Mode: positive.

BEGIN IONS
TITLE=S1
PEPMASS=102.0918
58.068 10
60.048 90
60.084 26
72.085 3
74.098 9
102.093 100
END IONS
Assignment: Best ion formula, uncertain: C5H12NO+. Retention 5.4 min.

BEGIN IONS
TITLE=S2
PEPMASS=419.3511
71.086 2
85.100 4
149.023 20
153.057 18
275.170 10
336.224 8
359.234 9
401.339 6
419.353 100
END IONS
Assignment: Best ion formula, uncertain: C27H47O3+. This spectrum alone may not be enough to confirm it. Retention 5.4 min.

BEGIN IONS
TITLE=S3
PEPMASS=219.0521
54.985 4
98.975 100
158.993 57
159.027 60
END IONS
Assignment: Likely metal adduct ion. (p = 0.60). Retention 5.3 min.

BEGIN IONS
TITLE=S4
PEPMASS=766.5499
184.075 30
577.514 100
589.479 11 C37H66O3P+ (C3H15NO7 lost)
625.510 40 C37H69O7+ (C3H12NO3P lost)
731.592 22
748.536 11
749.518 9
749.554 14
749.585 40
754.550 9
END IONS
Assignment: Best ion formula, uncertain: C40H81NO10P+. This scan alone may not settle the call. (p = 0.62). Retention 6.0 min.

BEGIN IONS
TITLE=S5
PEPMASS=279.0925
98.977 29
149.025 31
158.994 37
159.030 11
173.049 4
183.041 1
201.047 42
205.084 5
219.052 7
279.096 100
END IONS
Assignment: Triphenylphosphine oxide, O=P(c1ccccc1)(c1ccccc1)c1ccccc1 or a close isomer (C18H15OP, [M+H]+). Retention 5.4 min.

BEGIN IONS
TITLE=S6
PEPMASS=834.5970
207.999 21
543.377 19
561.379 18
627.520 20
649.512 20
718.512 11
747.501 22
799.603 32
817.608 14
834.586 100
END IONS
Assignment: Best ion formula, uncertain: C48H85NO8P+. Retention 6.0 min.

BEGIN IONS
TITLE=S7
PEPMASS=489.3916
137.095 4
149.095 5
159.083 3
173.131 2
177.090 11
179.109 3 C11H15O2+
191.145 5 C13H19O+
401.341 5 C27H45O2+ (C4H8O2 lost)
429.377 60 C29H49O2+ (C2H4O2 lost)
489.393 100 C31H53O4+ (precursor)
END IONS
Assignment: Best ion formula, uncertain: C31H53O4+. (p = 0.72). Retention 5.6 min.

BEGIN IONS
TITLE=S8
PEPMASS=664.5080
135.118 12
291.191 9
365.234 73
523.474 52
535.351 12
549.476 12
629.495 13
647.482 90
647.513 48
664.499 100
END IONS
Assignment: By mass alone: 135.118 C10H15+. Tentative formulas, best first: C34H70N3O9+ (88% of fragment height). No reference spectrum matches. Retention 5.9 min.

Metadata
Sample origin: Homo sapiens
This injection: time: 7 days; material: white adipose tissue; dose: 1 uM; method: positive ion mode
Dataset: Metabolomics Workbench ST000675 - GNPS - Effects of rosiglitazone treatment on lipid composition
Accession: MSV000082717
